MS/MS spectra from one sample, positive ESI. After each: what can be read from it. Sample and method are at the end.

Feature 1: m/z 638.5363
81.0706:100 = C6H9+
93.0705:24 = C7H9+
95.0861:99 = C7H11+
97.1017:21 = C7H13+
107.0860:27 = C8H11+
109.1016:54 = C8H13+
121.1015:24 = C9H13+
123.1172:35 = C9H15+
125.0964:20 = C8H13O+
135.1170:23 = C10H15+
137.1326:27 = C10H17+
173.1323:22 = C13H17+
243.2110:23 = C18H27+
261.2215:24 = C18H29O+
293.2477:77 = C19H33O2+
403.3576:22 = C27H47O2+
489.3941:22
585.4888:25 = C38H65O4+ loss of 2 H2O + NH3
Best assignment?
C38H72NO6+; most likely C38H68O6 as [M+NH4]+. No structure assigned. Confidence 0.79. Retention 11.1 min.

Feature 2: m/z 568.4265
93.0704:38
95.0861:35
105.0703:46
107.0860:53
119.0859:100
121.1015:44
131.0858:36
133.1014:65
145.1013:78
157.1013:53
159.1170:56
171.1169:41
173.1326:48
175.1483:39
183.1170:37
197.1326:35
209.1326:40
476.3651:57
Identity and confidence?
Formula candidates: C38H54N3O+ (100% of fragment height). By mass alone: 173.1326 C13H17+, 171.1169 C13H15+, 159.1170 C12H15+, 157.1013 C12H13+, 145.1013 C11H13+, 133.1014 C10H13+, 131.0858 C10H11+, 121.1015 C9H13+, 119.0859 C9H11+, 107.0860 C8H11+, 105.0703 C8H9+, 95.0861 C7H11+, 93.0704 C7H9+. Retention 10.9 min.

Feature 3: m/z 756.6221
83.0862:14 = C6H11+
85.1018:49 = C6H13+
87.0447:12 = C4H7O2+
87.0811:3
89.0603:100
97.1017:22 = C7H13+
99.1173:6 = C7H15+
111.1173:12 = C8H15+
117.0914:26 = C6H13O2+
125.1327:4
131.1069:8 = C7H15O2+
133.0862:16
161.1174:6 = C8H17O3+
175.1331:4 = C9H19O3+
177.1123:14
269.2838:4 = C18H37O+
313.3102:19 = C20H41O2+
357.3365:7 = C22H45O3+
What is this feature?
C40H86NO11+; most likely C40H82O11 as [M+NH4]+. No structure assigned. Confidence 0.79. Retention 11.1 min.
Possible structures for C40H82O11 [M+NH4]+ (probability): CCCCCCCCCCCCCCOCCOCCOCCOCCOCCOCCOCCOCCOCCOCCOCCCCCC (in silico), p=0.05 | CCCCCCCCCCCCCCOCC(C)OCC(C)OCC(C)OCC(C)OCC(C)OCC(C)OCCOCCOCCOCCO, p=0.05 | none of these, p=0.90

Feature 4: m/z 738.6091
81.0706:46 = C6H9+
83.0862:83 = C6H11+
85.1019:18 = C6H13+
87.0447:15 = C4H7O2+
89.0604:81
95.0861:57 = C7H11+
97.1018:100 = C7H13+
109.1017:40 = C8H13+
111.1173:55 = C8H15+
117.0914:35 = C6H13O2+
123.1172:23 = C9H15+
125.1328:19 = C9H17+
131.1069:10 = C7H15O2+
133.0862:30
137.1326:10 = C10H17+
175.1330:10 = C9H19O3+
177.1124:11
383.3524:16 = C24H47O3+
Annotation?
Best ion formula, uncertain: C40H84NO10+. This ion alone may not settle the call. Confidence 0.79. Retention 11.2 min.

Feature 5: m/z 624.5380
81.0706:26 = C6H9+
83.0862:47 = C6H11+
85.1018:100 = C6H13+
87.0811:19 = C5H11O+
89.0603:62
95.0861:18 = C7H11+
97.1017:65 = C7H13+
109.1016:43 = C8H13+
111.1172:38 = C8H15+
117.0914:24 = C6H13O2+
149.1327:20 = C11H17+
155.1068:35 = C9H15O2+
173.1175:60 = C9H17O3+
187.1330:41 = C10H19O3+
195.1381:26 = C12H19O2+
277.2162:29 = C18H29O2+
299.2946:18 = C19H39O2+
357.3364:38
What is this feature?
Best ion formula, uncertain: C34H74NO8+. A better scan would help confirm this. Confidence 0.67. Retention 11.2 min.

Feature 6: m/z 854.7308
81.0706:7 = C6H9+
83.0862:48 = C6H11+
85.1018:100 = C6H13+
87.0811:54 = C5H11O+
97.1018:79 = C7H13+
99.1174:14 = C7H15+
103.0759:77 = C5H11O2+
111.1173:49 = C8H15+
113.1329:8 = C8H17+
117.0914:25 = C6H13O2+
125.1328:19 = C9H17+
127.1485:5 = C9H19+
139.1483:6 = C10H19+
145.1226:5 = C8H17O2+
175.1330:11 = C9H19O3+
297.3153:16 = C20H41O+
355.3573:81 = C23H47O2+
413.3994:28 = C26H53O3+
Which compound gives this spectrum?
Best ion formula, uncertain: C47H100NO11+. Confidence 0.53. Retention 11.1 min.

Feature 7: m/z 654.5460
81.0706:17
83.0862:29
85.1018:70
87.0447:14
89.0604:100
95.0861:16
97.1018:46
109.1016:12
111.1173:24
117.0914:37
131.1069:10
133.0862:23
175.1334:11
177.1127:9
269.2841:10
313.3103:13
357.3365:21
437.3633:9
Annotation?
By mass alone: 117.0914 C6H13O2+, 111.1173 C8H15+, 109.1016 C8H13+, 97.1018 C7H13+, 95.0861 C7H11+, 89.0604 C4H9O2+, 87.0447 C4H7O2+, 85.1018 C6H13+, 83.0862 C6H11+, 81.0706 C6H9+. Retention 11.0 min.

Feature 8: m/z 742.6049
83.0862:14 = C6H11+
85.1019:49 = C6H13+
87.0447:14 = C4H7O2+
89.0604:100
97.1017:22 = C7H13+
99.1174:6 = C7H15+
111.1173:13 = C8H15+
117.0914:31 = C6H13O2+
125.1328:6 = C9H17+
131.1070:5 = C7H15O2+
133.0862:25
161.1173:6 = C8H17O3+
175.1332:4
177.1124:13
221.1383:4
269.2840:5 = C18H37O+
313.3102:14 = C20H41O2+
357.3362:8 = C22H45O3+
Annotation?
C39H84NO11+; most likely C39H80O11 as [M+NH4]+. No structure assigned. Class: Organooxygen compounds. Confidence 0.85. Retention 11.0 min.

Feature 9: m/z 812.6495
81.0706:42 = C6H9+
83.0862:70 = C6H11+
85.1019:16 = C6H13+
87.0447:24 = C4H7O2+
89.0604:100
95.0862:42 = C7H11+
97.1018:86 = C7H13+
109.1017:33 = C8H13+
111.1173:43 = C8H15+
117.0914:38 = C6H13O2+
123.1172:14 = C9H15+
125.1329:15 = C9H17+
131.1069:7 = C7H15O2+
133.0862:39
137.1327:8 = C10H17+
161.1177:9 = C8H17O3+
177.1125:19
339.3257:11 = C22H43O2+
What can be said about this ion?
Best ion formula, uncertain: C43H90NO12+. Confidence 0.54. Retention 11.0 min.

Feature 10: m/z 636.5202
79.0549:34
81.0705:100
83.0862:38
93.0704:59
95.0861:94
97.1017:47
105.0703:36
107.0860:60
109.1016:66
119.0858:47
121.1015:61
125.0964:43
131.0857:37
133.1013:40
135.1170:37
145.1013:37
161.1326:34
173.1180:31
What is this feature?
Formula candidates: C38H70NO6+ (100% of fragment height). The first would be C38H66O6 as [M+NH4]+. Assuming C38H70NO6+: fragment formulas: 173.1180 C9H17O3+, 161.1326 C12H17+, 145.1013 C11H13+, 135.1170 C10H15+, 133.1013 C10H13+, 131.0857 C10H11+, 125.0964 C8H13O+, 121.1015 C9H13+, 119.0858 C9H11+, 109.1016 C8H13+, 107.0860 C8H11+, 105.0703 C8H9+, 97.1017 C7H13+, 95.0861 C7H11+, 93.0704 C7H9+, 83.0862 C6H11+, 81.0705 C6H9+, 79.0549 C6H7+. Retention 11.2 min.

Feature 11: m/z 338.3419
81.0705:28 = C6H9+
83.0862:47 = C6H11+
85.1018:14 = C6H13+
95.0861:33 = C7H11+
97.1017:47 = C7H13+
100.0762:14 = C5H10NO+
107.0860:13 = C8H11+
109.1016:24 = C8H13+
111.0809:14 = C7H11O+
111.1173:26 = C8H15+
114.0918:16 = C6H12NO+
121.1015:23 = C9H13+
135.1171:28 = C10H15+
149.1327:19 = C11H17+
163.1483:13 = C12H19+
303.3047:33 = C22H39+ loss of H2O + NH3
321.3155:40 = C22H41O+ loss of NH3
338.3419:100 = C22H44NO+ precursor
What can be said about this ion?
C22H44NO+; most likely C22H43NO as [M+H]+. No structure assigned. Class: Fatty Acyls. Confidence 0.98. Retention 11.0 min.

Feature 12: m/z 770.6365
83.0862:26 = C6H11+
85.1018:76 = C6H13+
87.0447:15 = C4H7O2+
87.0811:9 = C5H11O+
89.0603:100
97.1017:40 = C7H13+
99.1174:10 = C7H15+
111.1172:24 = C8H15+
117.0914:42 = C6H13O2+
125.1328:11 = C9H17+
131.1069:8 = C7H15O2+
133.0861:23
175.1330:14 = C9H19O3+
177.1123:9
269.2840:9 = C18H37O+
313.3102:12 = C20H41O2+
329.3052:10 = C20H41O3+
357.3365:19 = C22H45O3+
Annotation?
Best ion formula, uncertain: C41H88NO11+. Confidence 0.57. Retention 11.3 min.

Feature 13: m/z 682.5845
83.0862:41 = C6H11+
85.1018:100 = C6H13+
87.0447:12 = C4H7O2+
87.0811:20 = C5H11O+
89.0603:66
97.1018:62 = C7H13+
99.1174:13 = C7H15+
103.0759:15 = C5H11O2+
111.1173:36 = C8H15+
113.1329:9 = C8H17+
117.0914:31 = C6H13O2+
125.1328:17 = C9H17+
133.0861:12
175.1331:20 = C9H19O3+
269.2842:16 = C18H37O+
299.2947:16 = C19H39O2+
313.3102:9 = C20H41O2+
357.3366:40 = C22H45O3+
Identity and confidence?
Best ion formula, uncertain: C37H80NO9+. Confidence 0.56. Retention 11.4 min.

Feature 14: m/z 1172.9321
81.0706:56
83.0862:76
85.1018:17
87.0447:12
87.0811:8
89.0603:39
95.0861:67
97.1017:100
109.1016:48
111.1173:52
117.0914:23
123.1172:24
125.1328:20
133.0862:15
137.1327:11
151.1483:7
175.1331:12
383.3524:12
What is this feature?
By mass alone: 151.1483 C11H19+, 137.1327 C10H17+, 125.1328 C9H17+, 123.1172 C9H15+, 117.0914 C6H13O2+, 111.1173 C8H15+, 109.1016 C8H13+, 97.1017 C7H13+, 95.0861 C7H11+, 89.0603 C4H9O2+, 87.0811 C5H11O+, 87.0447 C4H7O2+, 85.1018 C6H13+, 83.0862 C6H11+, 81.0706 C6H9+. Retention 11.3 min.

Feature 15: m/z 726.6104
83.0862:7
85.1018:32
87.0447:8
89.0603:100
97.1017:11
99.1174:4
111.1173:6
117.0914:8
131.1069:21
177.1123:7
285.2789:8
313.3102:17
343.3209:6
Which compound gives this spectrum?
By mass alone: 117.0914 C6H13O2+, 111.1173 C8H15+, 97.1017 C7H13+, 89.0603 C4H9O2+, 87.0447 C4H7O2+, 85.1018 C6H13+, 83.0862 C6H11+. Retention 11.3 min.

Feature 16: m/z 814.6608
83.0862:14 = C6H11+
85.1018:50 = C6H13+
87.0447:13 = C4H7O2+
89.0603:100
97.1017:22 = C7H13+
99.1174:7 = C7H15+
111.1173:13 = C8H15+
113.1329:4
117.0914:28 = C6H13O2+
125.1327:5 = C9H17+
131.1069:8 = C7H15O2+
133.0861:17
161.1174:6 = C8H17O3+
175.1330:5 = C9H19O3+
177.1123:15
269.2838:5 = C18H37O+
313.3101:18 = C20H41O2+
357.3365:7 = C22H45O3+
Identity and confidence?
[M+NH4]+ of C43H88O12; a weak lead is CCCCCCCCCCCCCCCCCCOCCOCCOCCCCCOCCOCCOCCOCCOCCOCCOCCOCCO or something close to it. Confidence 0.51. Retention 11.3 min.

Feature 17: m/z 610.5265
81.0706:7 = C6H9+
83.0862:12 = C6H11+
85.1019:43 = C6H13+
87.0448:6 = C4H7O2+
89.0604:100
95.0862:8 = C7H11+
97.1018:16 = C7H13+
99.1174:5 = C7H15+
109.1018:5 = C8H13+
111.1173:9 = C8H15+
117.0915:8 = C6H13O2+
131.1069:17 = C7H15O2+
133.0860:4
175.1330:3
177.1125:12
313.3104:22 = C20H41O2+
357.3362:4
Best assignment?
C33H72NO8+; most likely C33H68O8 as [M+NH4]+. No structure assigned. Class: Organooxygen compounds. Confidence 0.86. Retention 11.1 min.
Possible structures for C33H68O8 [M+NH4]+ (probability): CCCCCCCCCCCCCCCCOCCOCCOCCOCCOCCOCCOCCOC(C)C, p=0.30 | CCCCCCCCCCCCCCCCOCC(C)OCC(C)OCC(C)OCCOCCOCCOCCO (in silico), p=0.04 | none of these, p=0.66

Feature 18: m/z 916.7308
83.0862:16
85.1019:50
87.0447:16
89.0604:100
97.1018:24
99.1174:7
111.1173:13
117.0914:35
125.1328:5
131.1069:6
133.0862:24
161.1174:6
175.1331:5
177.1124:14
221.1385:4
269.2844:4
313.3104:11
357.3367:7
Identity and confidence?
By mass alone: 117.0914 C6H13O2+, 111.1173 C8H15+, 99.1174 C7H15+, 97.1018 C7H13+, 89.0604 C4H9O2+, 87.0447 C4H7O2+, 85.1019 C6H13+, 83.0862 C6H11+. Retention 11.4 min.

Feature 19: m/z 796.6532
81.0706:47 = C6H9+
83.0862:79 = C6H11+
85.1019:22 = C6H13+
87.0447:16 = C4H7O2+
89.0604:85
95.0861:54 = C7H11+
97.1018:100 = C7H13+
109.1017:41 = C8H13+
111.1173:56 = C8H15+
117.0915:39 = C6H13O2+
123.1172:20 = C9H15+
125.1329:18 = C9H17+
131.1070:10 = C7H15O2+
133.0862:30
137.1328:11 = C10H17+
175.1331:12 = C9H19O3+
177.1125:12
383.3528:17 = C24H47O3+
Which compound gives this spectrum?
Best ion formula, uncertain: C43H90NO11+. This ion alone may not settle the call. Confidence 0.70. Retention 11.4 min.

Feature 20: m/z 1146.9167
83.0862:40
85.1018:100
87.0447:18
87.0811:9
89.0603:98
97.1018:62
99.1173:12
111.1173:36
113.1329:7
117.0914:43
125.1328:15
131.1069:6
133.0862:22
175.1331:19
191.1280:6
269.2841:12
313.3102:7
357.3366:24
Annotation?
By mass alone: 125.1328 C9H17+, 117.0914 C6H13O2+, 113.1329 C8H17+, 111.1173 C8H15+, 99.1173 C7H15+, 97.1018 C7H13+, 89.0603 C4H9O2+, 87.0811 C5H11O+, 87.0447 C4H7O2+, 85.1018 C6H13+, 83.0862 C6H11+. Retention 11.1 min.

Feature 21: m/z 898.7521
81.0705:17 = C6H9+
83.0862:41 = C6H11+
85.1018:100 = C6H13+
87.0447:9 = C4H7O2+
89.0603:41
95.0861:19 = C7H11+
97.1017:55 = C7H13+
99.1174:15 = C7H15+
109.1016:13 = C8H13+
111.1172:30 = C8H15+
117.0914:50 = C6H13O2+
125.1328:12 = C9H17+
133.0861:11
175.1331:9 = C9H19O3+
177.1123:9
225.2580:10 = C16H33+
283.2998:17 = C19H39O+
341.3416:21 = C22H45O2+
Identity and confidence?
C49H104NO12+; most likely C49H100O12 as [M+NH4]+. No structure assigned. A better scan would help confirm this. Confidence 0.73. Retention 11.4 min.
Possible structures for C49H100O12 [M+NH4]+ (probability): CCCCCCCCCCCCCCCCOCC(C)OCC(C)OCC(C)OCC(C)OCC(C)OCC(C)OCC(C)OCC(C)OCC(C)OCC(C)OCC(C)O (in silico), p=0.12 | none of these, p=0.88

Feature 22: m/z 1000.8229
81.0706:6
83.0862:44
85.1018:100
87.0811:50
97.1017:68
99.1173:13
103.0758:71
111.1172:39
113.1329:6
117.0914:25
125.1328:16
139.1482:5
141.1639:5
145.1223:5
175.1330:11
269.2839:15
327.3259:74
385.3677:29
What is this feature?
By mass alone: 141.1639 C10H21+, 125.1328 C9H17+, 117.0914 C6H13O2+, 113.1329 C8H17+, 111.1172 C8H15+, 103.0758 C5H11O2+, 99.1173 C7H15+, 97.1017 C7H13+, 87.0811 C5H11O+, 85.1018 C6H13+, 83.0862 C6H11+, 81.0706 C6H9+. Retention 11.3 min.

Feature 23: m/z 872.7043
83.0862:10 = C6H11+
85.1018:38 = C6H13+
87.0447:8 = C4H7O2+
89.0603:100
97.1017:12 = C7H13+
99.1174:4
111.1172:7 = C8H15+
117.0914:14 = C6H13O2+
125.1328:3
131.1069:14 = C7H15O2+
133.0861:8
161.1176:3
175.1331:4 = C9H19O3+
177.1123:11
285.2790:19 = C18H37O2+
313.3106:5 = C20H41O2+
Which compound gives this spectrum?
C46H98NO13+; most likely C46H94O13 as [M+NH4]+. No structure assigned. Class: Organooxygen compounds. Confidence 0.78. Retention 11.4 min.
Possible structures for C46H94O13 [M+NH4]+ (probability): CCCCCCCCCCCCCCCCOCCOCCOCCOCCOCCOCCOCCOCCOCCOCCOCCOCCOCCCCCC, p=0.08 | CCCCCCCCCCCCCCCCOCC(C)OCC(C)OCC(C)OCC(C)OCC(C)OCC(C)OCCOCCOCCOCCOCCOCCO (in silico), p=0.04 | none of these, p=0.88

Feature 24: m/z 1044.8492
83.0862:7 = C6H11+
85.1019:28 = C6H13+
87.0447:10 = C4H7O2+
89.0604:100
97.1018:9 = C7H13+
99.1174:4
111.1173:5 = C8H15+
117.0914:7 = C6H13O2+
131.1069:23 = C7H15O2+
147.1018:5 = C7H15O3+
313.3103:16 = C20H41O2+
371.3523:13 = C23H47O3+
Annotation?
Best ion formula, uncertain: C56H118NO15+. Confidence 0.59. Retention 11.0 min.

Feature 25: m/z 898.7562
83.0862:13 = C6H11+
85.1019:100 = C6H13+
89.0603:4
97.1017:19 = C7H13+
99.1174:14 = C7H15+
101.0966:6 = C6H13O+
111.1173:12 = C8H15+
113.1329:7 = C8H17+
115.0758:4
117.0914:38 = C6H13O2+
125.1328:6 = C9H17+
127.1484:5 = C9H19+
141.1640:5 = C10H21+
155.1795:5 = C11H23+
175.1331:7 = C9H19O3+
225.2579:9 = C16H33+
283.2997:18 = C19H39O+
341.3417:22 = C22H45O2+
Best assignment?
C49H104NO12+; most likely C49H100O12 as [M+NH4]+. No structure assigned. Confidence 0.81. Retention 11.0 min.
Possible structures for C49H100O12 [M+NH4]+ (probability): CCCCCCCCCCCCCCCCOCC(C)OCC(C)OCC(C)OCC(C)OCC(C)OCC(C)OCC(C)OCC(C)OCC(C)OCC(C)OCC(C)O (in silico), p=0.16 | none of these, p=0.84

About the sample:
Source: Mus musculus
Mass spectrometer: Q Exactive
Preparation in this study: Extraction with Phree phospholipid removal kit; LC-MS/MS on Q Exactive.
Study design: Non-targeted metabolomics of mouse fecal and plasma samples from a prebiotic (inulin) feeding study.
Extract: Phree phospholipid removal kit
Material: feces
Treatment: inulin prebiotic
Dataset: Plasma and Fecal Samples
Accession: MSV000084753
